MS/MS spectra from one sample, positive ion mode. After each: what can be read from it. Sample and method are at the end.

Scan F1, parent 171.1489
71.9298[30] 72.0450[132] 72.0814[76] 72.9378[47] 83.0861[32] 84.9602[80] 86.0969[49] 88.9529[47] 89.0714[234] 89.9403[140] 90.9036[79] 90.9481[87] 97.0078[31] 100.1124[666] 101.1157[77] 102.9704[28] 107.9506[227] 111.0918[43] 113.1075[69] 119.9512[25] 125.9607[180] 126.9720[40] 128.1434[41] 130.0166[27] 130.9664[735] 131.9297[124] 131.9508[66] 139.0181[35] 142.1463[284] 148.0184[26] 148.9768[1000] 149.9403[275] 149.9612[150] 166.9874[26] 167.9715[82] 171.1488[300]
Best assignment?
C9H19N2O+; most likely C9H18N2O as [M+H]+. No structure assigned. Some main peaks are unassigned, so the spectrum may be mixed. RT = 0.2 min

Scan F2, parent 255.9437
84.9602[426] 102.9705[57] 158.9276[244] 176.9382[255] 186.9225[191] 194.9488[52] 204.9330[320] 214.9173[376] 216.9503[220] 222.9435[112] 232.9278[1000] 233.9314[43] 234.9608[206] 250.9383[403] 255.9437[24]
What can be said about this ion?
Reads as inorganic or metal-containing ion. Confidence 0.80. RT = 0.2 min

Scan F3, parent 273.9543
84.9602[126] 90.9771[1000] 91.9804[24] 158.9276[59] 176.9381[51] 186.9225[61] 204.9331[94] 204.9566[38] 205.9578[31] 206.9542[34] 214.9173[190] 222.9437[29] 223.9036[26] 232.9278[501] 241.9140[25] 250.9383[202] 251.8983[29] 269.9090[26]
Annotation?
Reads as inorganic or metal-containing ion. Confidence 0.80. RT = 0.2 min

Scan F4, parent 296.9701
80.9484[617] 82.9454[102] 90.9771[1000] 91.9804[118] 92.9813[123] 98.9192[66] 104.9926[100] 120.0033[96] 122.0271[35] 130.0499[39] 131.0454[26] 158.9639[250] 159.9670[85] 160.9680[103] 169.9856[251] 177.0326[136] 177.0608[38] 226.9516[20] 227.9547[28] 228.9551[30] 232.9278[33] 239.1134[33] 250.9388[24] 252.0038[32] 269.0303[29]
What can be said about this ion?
Reads as inorganic or metal-containing ion. This scan alone may not settle the call. Confidence 0.78. RT = 0.2 min

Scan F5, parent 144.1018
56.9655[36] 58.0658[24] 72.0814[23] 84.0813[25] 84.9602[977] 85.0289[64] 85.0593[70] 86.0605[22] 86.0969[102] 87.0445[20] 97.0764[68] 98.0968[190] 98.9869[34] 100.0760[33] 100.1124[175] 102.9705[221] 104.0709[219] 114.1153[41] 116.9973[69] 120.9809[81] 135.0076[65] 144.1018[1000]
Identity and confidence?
The ion is C7H14NO2+. RT = 0.3 min

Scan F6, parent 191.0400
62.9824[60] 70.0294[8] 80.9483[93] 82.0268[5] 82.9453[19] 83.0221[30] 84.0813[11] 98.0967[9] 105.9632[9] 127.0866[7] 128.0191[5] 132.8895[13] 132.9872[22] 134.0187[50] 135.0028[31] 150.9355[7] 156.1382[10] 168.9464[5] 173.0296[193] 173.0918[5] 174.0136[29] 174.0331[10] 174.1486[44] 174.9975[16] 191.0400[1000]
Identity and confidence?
Losses from the precursor: NH3 to 174.0136, H2O to 173.0296. No confident formula. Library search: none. RT = 0.3 min

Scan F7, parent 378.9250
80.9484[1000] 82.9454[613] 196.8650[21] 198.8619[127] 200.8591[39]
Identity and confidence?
Reads as inorganic or metal-containing ion. Confidence 0.80. RT = 0.3 min

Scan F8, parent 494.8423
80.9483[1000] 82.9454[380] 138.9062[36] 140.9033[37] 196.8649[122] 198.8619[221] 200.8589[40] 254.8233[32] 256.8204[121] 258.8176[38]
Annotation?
Reads as inorganic or metal-containing ion. Confidence 0.80. RT = 0.3 min

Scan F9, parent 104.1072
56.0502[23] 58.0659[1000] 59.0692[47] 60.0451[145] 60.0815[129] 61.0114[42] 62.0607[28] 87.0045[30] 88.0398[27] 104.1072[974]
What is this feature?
Likely Choline, C[N+](C)(C)CCO (C5H14NO, [M]+). Confidence 0.90. RT = 0.3 min.
Assigned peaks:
- 104.1072 = precursor
- 60.0815 = C3H10N+ protonated trimethylamine
- 60.0451 = C2H6NO+ loss of C3H8
- 58.0659 = C3H8N+ dimethyliminium
Possible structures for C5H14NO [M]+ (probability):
- Choline, C[N+](C)(C)CCO: 0.90
- none of these: 0.10

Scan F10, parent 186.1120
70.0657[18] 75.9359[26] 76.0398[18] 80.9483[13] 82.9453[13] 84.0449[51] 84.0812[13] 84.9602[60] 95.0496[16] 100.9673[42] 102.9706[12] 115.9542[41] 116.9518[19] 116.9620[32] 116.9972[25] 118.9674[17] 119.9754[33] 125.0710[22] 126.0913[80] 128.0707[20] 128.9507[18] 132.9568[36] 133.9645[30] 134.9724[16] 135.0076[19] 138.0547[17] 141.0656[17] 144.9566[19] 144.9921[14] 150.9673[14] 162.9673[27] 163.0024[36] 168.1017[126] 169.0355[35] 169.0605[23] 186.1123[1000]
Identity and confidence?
The ion is C9H16NO3+. This scan alone may not settle the call. RT = 0.3 min

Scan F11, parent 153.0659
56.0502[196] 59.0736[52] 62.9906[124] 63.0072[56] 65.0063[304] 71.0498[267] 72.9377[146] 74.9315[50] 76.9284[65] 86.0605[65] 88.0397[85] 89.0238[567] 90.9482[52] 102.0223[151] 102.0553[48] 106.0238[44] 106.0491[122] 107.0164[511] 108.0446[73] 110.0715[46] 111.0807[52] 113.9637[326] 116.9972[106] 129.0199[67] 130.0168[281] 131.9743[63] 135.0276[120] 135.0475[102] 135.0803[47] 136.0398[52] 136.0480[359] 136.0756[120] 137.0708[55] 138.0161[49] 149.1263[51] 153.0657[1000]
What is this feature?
Best ion formula, uncertain: C7H9N2O2+. Some main peaks are unassigned, so the spectrum may be mixed. RT = 0.3 min

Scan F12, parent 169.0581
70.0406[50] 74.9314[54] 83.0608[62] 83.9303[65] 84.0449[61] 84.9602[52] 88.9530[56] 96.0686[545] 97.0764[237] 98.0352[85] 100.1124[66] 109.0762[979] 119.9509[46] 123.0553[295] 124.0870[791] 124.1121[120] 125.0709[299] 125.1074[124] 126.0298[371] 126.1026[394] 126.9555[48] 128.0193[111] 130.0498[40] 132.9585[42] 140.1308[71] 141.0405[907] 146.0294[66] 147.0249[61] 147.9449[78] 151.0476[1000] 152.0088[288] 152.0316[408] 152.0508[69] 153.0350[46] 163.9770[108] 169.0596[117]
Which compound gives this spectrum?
Likely Glutamine, NC(=O)CCC(N)C(=O)O (C5H10N2O3, [M+Na]+). RT = 0.3 min

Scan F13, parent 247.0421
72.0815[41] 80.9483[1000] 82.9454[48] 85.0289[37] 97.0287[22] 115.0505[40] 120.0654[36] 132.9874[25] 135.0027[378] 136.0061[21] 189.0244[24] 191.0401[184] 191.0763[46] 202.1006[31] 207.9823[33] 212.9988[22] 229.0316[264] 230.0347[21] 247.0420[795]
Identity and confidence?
Best ion formula, uncertain: C7H12NaO8+. The call may need more than this one scan. Some main peaks are unassigned, so the spectrum may be mixed. RT = 0.3 min

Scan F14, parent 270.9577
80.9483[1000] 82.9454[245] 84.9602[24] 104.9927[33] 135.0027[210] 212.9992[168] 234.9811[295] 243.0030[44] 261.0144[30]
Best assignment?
Reads as inorganic or metal-containing ion. This scan alone may not settle the call. Confidence 0.78. RT = 0.3 min

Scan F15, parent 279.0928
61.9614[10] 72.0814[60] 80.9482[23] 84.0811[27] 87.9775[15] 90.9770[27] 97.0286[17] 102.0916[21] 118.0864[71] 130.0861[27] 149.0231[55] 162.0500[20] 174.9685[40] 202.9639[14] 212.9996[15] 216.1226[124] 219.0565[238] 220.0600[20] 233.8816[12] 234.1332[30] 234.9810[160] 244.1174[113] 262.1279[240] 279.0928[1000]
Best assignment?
Low-mass fragments fit 84.0811 C5H10N+. No confident formula. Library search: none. RT = 0.3 min

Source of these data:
Organism or sample type: Homo sapiens
Mass spectrometer: Q Exactive
Material: blood plasma
Study: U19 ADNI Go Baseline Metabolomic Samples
